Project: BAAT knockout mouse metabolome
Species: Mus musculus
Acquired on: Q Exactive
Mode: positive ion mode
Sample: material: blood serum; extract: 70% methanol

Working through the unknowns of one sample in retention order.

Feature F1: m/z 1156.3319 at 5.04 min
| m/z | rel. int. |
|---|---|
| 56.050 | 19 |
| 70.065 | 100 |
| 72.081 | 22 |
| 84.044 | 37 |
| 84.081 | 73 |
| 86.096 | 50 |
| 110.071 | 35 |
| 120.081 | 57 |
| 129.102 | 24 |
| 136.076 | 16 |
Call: By mass alone: 136.076 C8H10NO+, 129.102 C6H13N2O+, 120.081 C8H10N+, 110.071 C5H8N3+, 86.096 C5H12N+, 84.081 C5H10N+, 84.044 C4H6NO+, 72.081 C4H10N+, 70.065 C4H8N+, 56.050 C3H6N+. Often a marker: 136.076 (tyrosine immonium), 120.081 (phenylalanine immonium), 110.071 (histidine immonium); isomers are possible. No formula scored well. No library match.

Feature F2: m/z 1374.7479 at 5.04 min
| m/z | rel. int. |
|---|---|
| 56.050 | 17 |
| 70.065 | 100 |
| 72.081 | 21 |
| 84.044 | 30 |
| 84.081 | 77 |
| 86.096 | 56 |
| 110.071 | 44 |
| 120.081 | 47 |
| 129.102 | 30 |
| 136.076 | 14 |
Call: By mass alone: 136.076 C8H10NO+, 129.102 C6H13N2O+, 120.081 C8H10N+, 110.071 C5H8N3+, 86.096 C5H12N+, 84.081 C5H10N+, 84.044 C4H6NO+, 72.081 C4H10N+, 70.065 C4H8N+, 56.050 C3H6N+. Often a marker: 120.081 (phenylalanine immonium), 110.071 (histidine immonium), 86.096 (leucine or isoleucine immonium); isomers are possible. No formula scored well. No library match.

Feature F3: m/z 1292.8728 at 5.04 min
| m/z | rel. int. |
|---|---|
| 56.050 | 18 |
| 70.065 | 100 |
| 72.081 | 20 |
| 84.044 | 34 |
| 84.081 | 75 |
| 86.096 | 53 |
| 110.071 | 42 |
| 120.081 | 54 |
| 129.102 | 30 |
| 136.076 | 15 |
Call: By mass alone: 136.076 C8H10NO+, 129.102 C6H13N2O+, 120.081 C8H10N+, 110.071 C5H8N3+, 86.096 C5H12N+, 84.081 C5H10N+, 84.044 C4H6NO+, 72.081 C4H10N+, 70.065 C4H8N+, 56.050 C3H6N+. Often a marker: 136.076 (tyrosine immonium), 120.081 (phenylalanine immonium), 110.071 (histidine immonium); isomers are possible. No formula scored well. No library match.

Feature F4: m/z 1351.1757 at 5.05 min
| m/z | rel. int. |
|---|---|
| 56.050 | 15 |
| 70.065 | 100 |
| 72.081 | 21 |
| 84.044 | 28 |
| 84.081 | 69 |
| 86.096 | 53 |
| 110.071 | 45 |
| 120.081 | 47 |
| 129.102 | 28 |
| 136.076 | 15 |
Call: By mass alone: 136.076 C8H10NO+, 129.102 C6H13N2O+, 120.081 C8H10N+, 110.071 C5H8N3+, 86.096 C5H12N+, 84.081 C5H10N+, 84.044 C4H6NO+, 72.081 C4H10N+, 70.065 C4H8N+, 56.050 C3H6N+. Often a marker: 136.076 (tyrosine immonium), 120.081 (phenylalanine immonium), 110.071 (histidine immonium); isomers are possible. No formula scored well. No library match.

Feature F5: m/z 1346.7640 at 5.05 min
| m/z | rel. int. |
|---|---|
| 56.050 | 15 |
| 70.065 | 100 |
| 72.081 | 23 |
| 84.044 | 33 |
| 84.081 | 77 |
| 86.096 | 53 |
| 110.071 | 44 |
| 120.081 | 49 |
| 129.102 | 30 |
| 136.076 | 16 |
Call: By mass alone: 136.076 C8H10NO+, 129.102 C6H13N2O+, 120.081 C8H10N+, 110.071 C5H8N3+, 86.096 C5H12N+, 84.081 C5H10N+, 84.044 C4H6NO+, 72.081 C4H10N+, 70.065 C4H8N+, 56.050 C3H6N+. Often a marker: 136.076 (tyrosine immonium), 120.081 (phenylalanine immonium), 110.071 (histidine immonium); isomers are possible. No formula scored well. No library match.

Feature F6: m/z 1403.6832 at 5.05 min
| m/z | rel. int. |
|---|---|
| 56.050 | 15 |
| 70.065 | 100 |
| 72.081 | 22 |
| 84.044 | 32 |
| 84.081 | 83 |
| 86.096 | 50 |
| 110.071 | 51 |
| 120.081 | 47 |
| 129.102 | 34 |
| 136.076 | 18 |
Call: By mass alone: 136.076 C8H10NO+, 129.102 C6H13N2O+, 120.081 C8H10N+, 110.071 C5H8N3+, 86.096 C5H12N+, 84.081 C5H10N+, 84.044 C4H6NO+, 72.081 C4H10N+, 70.065 C4H8N+, 56.050 C3H6N+. Often a marker: 136.076 (tyrosine immonium), 120.081 (phenylalanine immonium), 110.071 (histidine immonium); isomers are possible. No formula scored well. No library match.

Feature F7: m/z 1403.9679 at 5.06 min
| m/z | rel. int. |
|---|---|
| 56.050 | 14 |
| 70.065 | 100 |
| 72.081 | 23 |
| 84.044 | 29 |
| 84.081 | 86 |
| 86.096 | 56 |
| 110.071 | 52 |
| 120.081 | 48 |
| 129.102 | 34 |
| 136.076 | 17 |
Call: By mass alone: 136.076 C8H10NO+, 129.102 C6H13N2O+, 120.081 C8H10N+, 110.071 C5H8N3+, 86.096 C5H12N+, 84.081 C5H10N+, 84.044 C4H6NO+, 72.081 C4H10N+, 70.065 C4H8N+, 56.050 C3H6N+. Often a marker: 136.076 (tyrosine immonium), 120.081 (phenylalanine immonium), 110.071 (histidine immonium); isomers are possible. No formula scored well. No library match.

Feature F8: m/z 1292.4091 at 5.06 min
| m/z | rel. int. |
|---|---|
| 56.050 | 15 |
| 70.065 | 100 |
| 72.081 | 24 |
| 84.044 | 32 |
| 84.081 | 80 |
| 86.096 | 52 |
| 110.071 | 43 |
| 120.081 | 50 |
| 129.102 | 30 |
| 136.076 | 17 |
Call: By mass alone: 136.076 C8H10NO+, 129.102 C6H13N2O+, 120.081 C8H10N+, 110.071 C5H8N3+, 86.096 C5H12N+, 84.081 C5H10N+, 84.044 C4H6NO+, 72.081 C4H10N+, 70.065 C4H8N+, 56.050 C3H6N+. Often a marker: 136.076 (tyrosine immonium), 120.081 (phenylalanine immonium), 110.071 (histidine immonium); isomers are possible. No formula scored well. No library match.

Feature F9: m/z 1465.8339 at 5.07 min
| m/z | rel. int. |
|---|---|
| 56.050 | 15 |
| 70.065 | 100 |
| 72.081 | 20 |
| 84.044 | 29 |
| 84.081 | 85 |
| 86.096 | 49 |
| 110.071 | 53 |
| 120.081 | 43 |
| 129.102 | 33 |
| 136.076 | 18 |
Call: By mass alone: 136.076 C8H10NO+, 129.102 C6H13N2O+, 120.081 C8H10N+, 110.071 C5H8N3+, 86.096 C5H12N+, 84.081 C5H10N+, 84.044 C4H6NO+, 72.081 C4H10N+, 70.065 C4H8N+, 56.050 C3H6N+. Often a marker: 136.076 (tyrosine immonium), 120.081 (phenylalanine immonium), 110.071 (histidine immonium); isomers are possible. No formula scored well. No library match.

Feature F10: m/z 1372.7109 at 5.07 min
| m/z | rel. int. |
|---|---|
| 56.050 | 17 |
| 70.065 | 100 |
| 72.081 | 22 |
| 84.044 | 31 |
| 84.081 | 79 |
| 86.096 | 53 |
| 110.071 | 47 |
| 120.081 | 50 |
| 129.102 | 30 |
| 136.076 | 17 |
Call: By mass alone: 136.076 C8H10NO+, 129.102 C6H13N2O+, 120.081 C8H10N+, 110.071 C5H8N3+, 86.096 C5H12N+, 84.081 C5H10N+, 84.044 C4H6NO+, 72.081 C4H10N+, 70.065 C4H8N+, 56.050 C3H6N+. Often a marker: 136.076 (tyrosine immonium), 120.081 (phenylalanine immonium), 110.071 (histidine immonium); isomers are possible. No formula scored well. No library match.

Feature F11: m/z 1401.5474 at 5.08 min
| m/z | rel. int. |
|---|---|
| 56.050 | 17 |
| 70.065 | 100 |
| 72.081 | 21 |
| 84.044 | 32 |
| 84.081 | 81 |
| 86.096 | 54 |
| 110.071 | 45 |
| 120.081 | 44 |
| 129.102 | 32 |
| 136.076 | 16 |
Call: By mass alone: 136.076 C8H10NO+, 129.102 C6H13N2O+, 120.081 C8H10N+, 110.071 C5H8N3+, 86.096 C5H12N+, 84.081 C5H10N+, 84.044 C4H6NO+, 72.081 C4H10N+, 70.065 C4H8N+, 56.050 C3H6N+. Often a marker: 136.076 (tyrosine immonium), 120.081 (phenylalanine immonium), 110.071 (histidine immonium); isomers are possible. No formula scored well. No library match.

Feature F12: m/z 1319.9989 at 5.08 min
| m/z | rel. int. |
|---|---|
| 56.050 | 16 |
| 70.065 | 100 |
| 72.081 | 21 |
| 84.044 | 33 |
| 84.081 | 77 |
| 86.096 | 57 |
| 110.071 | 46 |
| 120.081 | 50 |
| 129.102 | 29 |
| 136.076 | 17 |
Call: By mass alone: 136.076 C8H10NO+, 129.102 C6H13N2O+, 120.081 C8H10N+, 110.071 C5H8N3+, 86.096 C5H12N+, 84.081 C5H10N+, 84.044 C4H6NO+, 72.081 C4H10N+, 70.065 C4H8N+, 56.050 C3H6N+. Often a marker: 136.076 (tyrosine immonium), 120.081 (phenylalanine immonium), 110.071 (histidine immonium); isomers are possible. No formula scored well. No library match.

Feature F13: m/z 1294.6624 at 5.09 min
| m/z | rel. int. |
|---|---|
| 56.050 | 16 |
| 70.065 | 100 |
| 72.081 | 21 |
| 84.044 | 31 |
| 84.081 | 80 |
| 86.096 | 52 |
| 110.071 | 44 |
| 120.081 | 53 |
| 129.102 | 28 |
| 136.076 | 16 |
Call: By mass alone: 136.076 C8H10NO+, 129.102 C6H13N2O+, 120.081 C8H10N+, 110.071 C5H8N3+, 86.096 C5H12N+, 84.081 C5H10N+, 84.044 C4H6NO+, 72.081 C4H10N+, 70.065 C4H8N+, 56.050 C3H6N+. Often a marker: 136.076 (tyrosine immonium), 120.081 (phenylalanine immonium), 110.071 (histidine immonium); isomers are possible. No formula scored well. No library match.

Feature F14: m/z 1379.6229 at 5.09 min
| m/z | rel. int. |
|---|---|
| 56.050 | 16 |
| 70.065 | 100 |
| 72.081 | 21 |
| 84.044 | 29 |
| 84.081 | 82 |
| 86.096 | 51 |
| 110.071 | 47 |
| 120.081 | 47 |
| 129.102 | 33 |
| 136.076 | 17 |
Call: By mass alone: 136.076 C8H10NO+, 129.102 C6H13N2O+, 120.081 C8H10N+, 110.071 C5H8N3+, 86.096 C5H12N+, 84.081 C5H10N+, 84.044 C4H6NO+, 72.081 C4H10N+, 70.065 C4H8N+, 56.050 C3H6N+. Often a marker: 136.076 (tyrosine immonium), 120.081 (phenylalanine immonium), 110.071 (histidine immonium); isomers are possible. No formula scored well. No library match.

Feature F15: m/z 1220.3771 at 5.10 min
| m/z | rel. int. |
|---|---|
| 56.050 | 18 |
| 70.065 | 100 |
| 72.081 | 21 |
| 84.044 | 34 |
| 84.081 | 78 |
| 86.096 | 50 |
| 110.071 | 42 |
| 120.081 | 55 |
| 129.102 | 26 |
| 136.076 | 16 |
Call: By mass alone: 136.076 C8H10NO+, 129.102 C6H13N2O+, 120.081 C8H10N+, 110.071 C5H8N3+, 86.096 C5H12N+, 84.081 C5H10N+, 84.044 C4H6NO+, 72.081 C4H10N+, 70.065 C4H8N+, 56.050 C3H6N+. Often a marker: 136.076 (tyrosine immonium), 120.081 (phenylalanine immonium), 110.071 (histidine immonium); isomers are possible. No formula scored well. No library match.

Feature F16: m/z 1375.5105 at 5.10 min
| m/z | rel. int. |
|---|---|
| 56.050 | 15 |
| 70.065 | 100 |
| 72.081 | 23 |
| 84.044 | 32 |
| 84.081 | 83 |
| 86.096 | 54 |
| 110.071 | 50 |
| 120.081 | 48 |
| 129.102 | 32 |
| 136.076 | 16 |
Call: By mass alone: 136.076 C8H10NO+, 129.102 C6H13N2O+, 120.081 C8H10N+, 110.071 C5H8N3+, 86.096 C5H12N+, 84.081 C5H10N+, 84.044 C4H6NO+, 72.081 C4H10N+, 70.065 C4H8N+, 56.050 C3H6N+. Often a marker: 136.076 (tyrosine immonium), 120.081 (phenylalanine immonium), 110.071 (histidine immonium); isomers are possible. No formula scored well. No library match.

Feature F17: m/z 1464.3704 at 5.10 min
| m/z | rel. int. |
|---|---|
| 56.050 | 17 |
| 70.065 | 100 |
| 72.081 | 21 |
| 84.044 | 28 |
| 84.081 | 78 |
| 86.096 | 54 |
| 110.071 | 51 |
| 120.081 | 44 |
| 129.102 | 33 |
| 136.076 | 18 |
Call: By mass alone: 136.076 C8H10NO+, 129.102 C6H13N2O+, 120.081 C8H10N+, 110.071 C5H8N3+, 86.096 C5H12N+, 84.081 C5H10N+, 84.044 C4H6NO+, 72.081 C4H10N+, 70.065 C4H8N+, 56.050 C3H6N+. Often a marker: 136.076 (tyrosine immonium), 120.081 (phenylalanine immonium), 110.071 (histidine immonium); isomers are possible. No formula scored well. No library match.

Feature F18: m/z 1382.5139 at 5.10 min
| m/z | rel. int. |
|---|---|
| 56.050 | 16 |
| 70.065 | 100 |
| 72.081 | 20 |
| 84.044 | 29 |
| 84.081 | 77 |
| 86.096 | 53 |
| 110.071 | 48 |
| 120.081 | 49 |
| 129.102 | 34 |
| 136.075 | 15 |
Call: By mass alone: 136.075 C8H10NO+, 129.102 C6H13N2O+, 120.081 C8H10N+, 110.071 C5H8N3+, 86.096 C5H12N+, 84.081 C5H10N+, 84.044 C4H6NO+, 72.081 C4H10N+, 70.065 C4H8N+, 56.050 C3H6N+. Often a marker: 136.075 (tyrosine immonium), 120.081 (phenylalanine immonium), 110.071 (histidine immonium); isomers are possible. No formula scored well. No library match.

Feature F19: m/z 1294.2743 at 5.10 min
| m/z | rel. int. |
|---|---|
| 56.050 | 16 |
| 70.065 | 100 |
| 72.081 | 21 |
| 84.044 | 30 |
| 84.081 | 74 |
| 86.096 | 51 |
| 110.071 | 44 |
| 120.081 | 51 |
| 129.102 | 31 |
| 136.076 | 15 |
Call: By mass alone: 136.076 C8H10NO+, 129.102 C6H13N2O+, 120.081 C8H10N+, 110.071 C5H8N3+, 86.096 C5H12N+, 84.081 C5H10N+, 84.044 C4H6NO+, 72.081 C4H10N+, 70.065 C4H8N+, 56.050 C3H6N+. Often a marker: 136.076 (tyrosine immonium), 120.081 (phenylalanine immonium), 110.071 (histidine immonium); isomers are possible. No formula scored well. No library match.

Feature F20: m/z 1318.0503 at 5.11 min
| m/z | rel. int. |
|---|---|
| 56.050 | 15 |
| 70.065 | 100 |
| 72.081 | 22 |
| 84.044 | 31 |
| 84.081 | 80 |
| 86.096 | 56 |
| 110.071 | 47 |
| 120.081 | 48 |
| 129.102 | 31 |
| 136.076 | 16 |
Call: By mass alone: 136.076 C8H10NO+, 129.102 C6H13N2O+, 120.081 C8H10N+, 110.071 C5H8N3+, 86.096 C5H12N+, 84.081 C5H10N+, 84.044 C4H6NO+, 72.081 C4H10N+, 70.065 C4H8N+, 56.050 C3H6N+. Often a marker: 136.076 (tyrosine immonium), 120.081 (phenylalanine immonium), 110.071 (histidine immonium); isomers are possible. No formula scored well. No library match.

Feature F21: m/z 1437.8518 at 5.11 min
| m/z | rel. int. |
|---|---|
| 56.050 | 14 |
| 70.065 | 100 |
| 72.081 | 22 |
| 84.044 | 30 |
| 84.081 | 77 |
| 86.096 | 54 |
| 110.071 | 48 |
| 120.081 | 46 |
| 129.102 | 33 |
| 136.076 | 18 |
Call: C72H117N12O18+; most likely C36H58N6O9 as [2M+H]+. No structure assigned. Another ion of the same compound would help confirm this. Estimated probability 0.73.
Fragment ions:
- 56.050 C3H6N+
- 70.065 C4H8N+
- 72.081 C4H10N+
- 84.044 C4H6NO+
- 84.081 C5H10N+
- 86.096 C5H12N+
- 110.071 C5H8N3+
- 120.081 C8H10N+
- 129.102 C6H13N2O+
- 136.076 C8H10NO+

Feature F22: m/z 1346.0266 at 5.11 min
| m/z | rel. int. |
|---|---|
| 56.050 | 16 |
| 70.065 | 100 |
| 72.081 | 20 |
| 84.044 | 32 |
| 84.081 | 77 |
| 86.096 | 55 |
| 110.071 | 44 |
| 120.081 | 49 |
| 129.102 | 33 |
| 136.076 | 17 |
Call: By mass alone: 136.076 C8H10NO+, 129.102 C6H13N2O+, 120.081 C8H10N+, 110.071 C5H8N3+, 86.096 C5H12N+, 84.081 C5H10N+, 84.044 C4H6NO+, 72.081 C4H10N+, 70.065 C4H8N+, 56.050 C3H6N+. Often a marker: 136.076 (tyrosine immonium), 120.081 (phenylalanine immonium), 110.071 (histidine immonium); isomers are possible. No formula scored well. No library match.

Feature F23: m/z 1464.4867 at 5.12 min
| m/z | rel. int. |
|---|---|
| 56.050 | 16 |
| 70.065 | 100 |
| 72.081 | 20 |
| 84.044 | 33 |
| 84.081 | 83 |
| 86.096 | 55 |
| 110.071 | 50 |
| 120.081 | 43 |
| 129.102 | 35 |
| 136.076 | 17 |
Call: By mass alone: 136.076 C8H10NO+, 129.102 C6H13N2O+, 120.081 C8H10N+, 110.071 C5H8N3+, 86.096 C5H12N+, 84.081 C5H10N+, 84.044 C4H6NO+, 72.081 C4H10N+, 70.065 C4H8N+, 56.050 C3H6N+. Often a marker: 136.076 (tyrosine immonium), 120.081 (phenylalanine immonium), 110.071 (histidine immonium); isomers are possible. No formula scored well. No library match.

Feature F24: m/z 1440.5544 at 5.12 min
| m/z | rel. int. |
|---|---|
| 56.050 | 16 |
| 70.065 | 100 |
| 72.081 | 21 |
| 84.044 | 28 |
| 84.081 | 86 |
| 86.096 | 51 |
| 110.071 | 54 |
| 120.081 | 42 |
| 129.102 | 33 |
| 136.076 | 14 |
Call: By mass alone: 136.076 C8H10NO+, 129.102 C6H13N2O+, 120.081 C8H10N+, 110.071 C5H8N3+, 86.096 C5H12N+, 84.081 C5H10N+, 84.044 C4H6NO+, 72.081 C4H10N+, 70.065 C4H8N+, 56.050 C3H6N+. Often a marker: 120.081 (phenylalanine immonium), 110.071 (histidine immonium), 86.096 (leucine or isoleucine immonium); isomers are possible. No formula scored well. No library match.

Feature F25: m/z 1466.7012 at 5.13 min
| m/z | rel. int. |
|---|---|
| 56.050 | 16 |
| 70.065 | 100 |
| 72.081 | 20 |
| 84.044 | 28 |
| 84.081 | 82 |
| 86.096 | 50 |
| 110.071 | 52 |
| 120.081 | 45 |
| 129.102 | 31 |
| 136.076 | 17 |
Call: By mass alone: 136.076 C8H10NO+, 129.102 C6H13N2O+, 120.081 C8H10N+, 110.071 C5H8N3+, 86.096 C5H12N+, 84.081 C5H10N+, 84.044 C4H6NO+, 72.081 C4H10N+, 70.065 C4H8N+, 56.050 C3H6N+. Often a marker: 136.076 (tyrosine immonium), 120.081 (phenylalanine immonium), 110.071 (histidine immonium); isomers are possible. No formula scored well. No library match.

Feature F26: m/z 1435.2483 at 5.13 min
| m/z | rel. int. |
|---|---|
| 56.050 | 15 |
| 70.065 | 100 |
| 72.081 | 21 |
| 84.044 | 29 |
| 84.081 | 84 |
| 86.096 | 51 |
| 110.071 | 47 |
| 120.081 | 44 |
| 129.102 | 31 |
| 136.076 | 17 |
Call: By mass alone: 136.076 C8H10NO+, 129.102 C6H13N2O+, 120.081 C8H10N+, 110.071 C5H8N3+, 86.096 C5H12N+, 84.081 C5H10N+, 84.044 C4H6NO+, 72.081 C4H10N+, 70.065 C4H8N+, 56.050 C3H6N+. Often a marker: 136.076 (tyrosine immonium), 120.081 (phenylalanine immonium), 110.071 (histidine immonium); isomers are possible. No formula scored well. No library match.

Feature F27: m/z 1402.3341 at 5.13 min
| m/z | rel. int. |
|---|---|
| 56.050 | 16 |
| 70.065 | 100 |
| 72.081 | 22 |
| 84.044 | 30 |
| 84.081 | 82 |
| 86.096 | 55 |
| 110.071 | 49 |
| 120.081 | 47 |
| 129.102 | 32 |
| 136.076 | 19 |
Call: By mass alone: 136.076 C8H10NO+, 129.102 C6H13N2O+, 120.081 C8H10N+, 110.071 C5H8N3+, 86.096 C5H12N+, 84.081 C5H10N+, 84.044 C4H6NO+, 72.081 C4H10N+, 70.065 C4H8N+, 56.050 C3H6N+. Often a marker: 136.076 (tyrosine immonium), 120.081 (phenylalanine immonium), 110.071 (histidine immonium); isomers are possible. No formula scored well. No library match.

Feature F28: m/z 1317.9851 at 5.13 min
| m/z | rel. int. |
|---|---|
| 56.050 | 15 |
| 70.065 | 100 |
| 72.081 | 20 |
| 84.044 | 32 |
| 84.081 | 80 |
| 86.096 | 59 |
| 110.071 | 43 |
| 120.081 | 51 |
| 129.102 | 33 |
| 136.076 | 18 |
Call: By mass alone: 136.076 C8H10NO+, 129.102 C6H13N2O+, 120.081 C8H10N+, 110.071 C5H8N3+, 86.096 C5H12N+, 84.081 C5H10N+, 84.044 C4H6NO+, 72.081 C4H10N+, 70.065 C4H8N+, 56.050 C3H6N+. Often a marker: 136.076 (tyrosine immonium), 120.081 (phenylalanine immonium), 110.071 (histidine immonium); isomers are possible. No formula scored well. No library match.

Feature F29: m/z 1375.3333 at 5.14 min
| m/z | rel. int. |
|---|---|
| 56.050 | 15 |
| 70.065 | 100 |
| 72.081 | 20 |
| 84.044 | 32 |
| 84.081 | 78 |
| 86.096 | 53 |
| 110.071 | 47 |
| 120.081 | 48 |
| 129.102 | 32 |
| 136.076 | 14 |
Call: By mass alone: 136.076 C8H10NO+, 129.102 C6H13N2O+, 120.081 C8H10N+, 110.071 C5H8N3+, 86.096 C5H12N+, 84.081 C5H10N+, 84.044 C4H6NO+, 72.081 C4H10N+, 70.065 C4H8N+, 56.050 C3H6N+. Often a marker: 120.081 (phenylalanine immonium), 110.071 (histidine immonium), 86.096 (leucine or isoleucine immonium); isomers are possible. No formula scored well. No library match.

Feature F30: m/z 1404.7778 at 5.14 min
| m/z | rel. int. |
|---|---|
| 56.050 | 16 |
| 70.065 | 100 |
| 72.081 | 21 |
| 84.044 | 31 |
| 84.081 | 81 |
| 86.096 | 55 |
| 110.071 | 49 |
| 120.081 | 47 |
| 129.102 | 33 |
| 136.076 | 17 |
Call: By mass alone: 136.076 C8H10NO+, 129.102 C6H13N2O+, 120.081 C8H10N+, 110.071 C5H8N3+, 86.096 C5H12N+, 84.081 C5H10N+, 84.044 C4H6NO+, 72.081 C4H10N+, 70.065 C4H8N+, 56.050 C3H6N+. Often a marker: 136.076 (tyrosine immonium), 120.081 (phenylalanine immonium), 110.071 (histidine immonium); isomers are possible. No formula scored well. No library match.

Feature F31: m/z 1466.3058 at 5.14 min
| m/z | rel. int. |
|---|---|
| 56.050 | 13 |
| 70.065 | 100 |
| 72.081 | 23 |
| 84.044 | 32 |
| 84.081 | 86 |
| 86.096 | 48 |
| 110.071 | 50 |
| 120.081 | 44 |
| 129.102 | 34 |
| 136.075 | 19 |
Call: By mass alone: 136.075 C8H10NO+, 129.102 C6H13N2O+, 120.081 C8H10N+, 110.071 C5H8N3+, 86.096 C5H12N+, 84.081 C5H10N+, 84.044 C4H6NO+, 72.081 C4H10N+, 70.065 C4H8N+, 56.050 C3H6N+. Often a marker: 136.075 (tyrosine immonium), 120.081 (phenylalanine immonium), 110.071 (histidine immonium); isomers are possible. No formula scored well. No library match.

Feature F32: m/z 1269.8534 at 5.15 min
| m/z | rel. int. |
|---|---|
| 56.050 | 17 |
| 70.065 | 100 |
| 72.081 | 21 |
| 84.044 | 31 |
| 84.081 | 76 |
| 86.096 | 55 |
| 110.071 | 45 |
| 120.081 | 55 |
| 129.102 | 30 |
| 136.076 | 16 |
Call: By mass alone: 136.076 C8H10NO+, 129.102 C6H13N2O+, 120.081 C8H10N+, 110.071 C5H8N3+, 86.096 C5H12N+, 84.081 C5H10N+, 84.044 C4H6NO+, 72.081 C4H10N+, 70.065 C4H8N+, 56.050 C3H6N+. Often a marker: 136.076 (tyrosine immonium), 120.081 (phenylalanine immonium), 110.071 (histidine immonium); isomers are possible. No formula scored well. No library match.

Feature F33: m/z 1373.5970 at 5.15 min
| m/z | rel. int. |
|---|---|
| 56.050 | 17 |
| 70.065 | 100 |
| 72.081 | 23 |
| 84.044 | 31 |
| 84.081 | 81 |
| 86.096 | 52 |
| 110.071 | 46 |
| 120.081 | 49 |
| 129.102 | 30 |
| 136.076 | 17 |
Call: By mass alone: 136.076 C8H10NO+, 129.102 C6H13N2O+, 120.081 C8H10N+, 110.071 C5H8N3+, 86.096 C5H12N+, 84.081 C5H10N+, 84.044 C4H6NO+, 72.081 C4H10N+, 70.065 C4H8N+, 56.050 C3H6N+. Often a marker: 136.076 (tyrosine immonium), 120.081 (phenylalanine immonium), 110.071 (histidine immonium); isomers are possible. No formula scored well. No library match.

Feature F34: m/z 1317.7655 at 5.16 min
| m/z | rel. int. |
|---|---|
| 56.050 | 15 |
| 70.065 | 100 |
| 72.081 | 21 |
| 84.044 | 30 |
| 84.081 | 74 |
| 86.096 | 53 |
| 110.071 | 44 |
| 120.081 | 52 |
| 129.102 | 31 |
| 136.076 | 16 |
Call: By mass alone: 136.076 C8H10NO+, 129.102 C6H13N2O+, 120.081 C8H10N+, 110.071 C5H8N3+, 86.096 C5H12N+, 84.081 C5H10N+, 84.044 C4H6NO+, 72.081 C4H10N+, 70.065 C4H8N+, 56.050 C3H6N+. Often a marker: 136.076 (tyrosine immonium), 120.081 (phenylalanine immonium), 110.071 (histidine immonium); isomers are possible. No formula scored well. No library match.
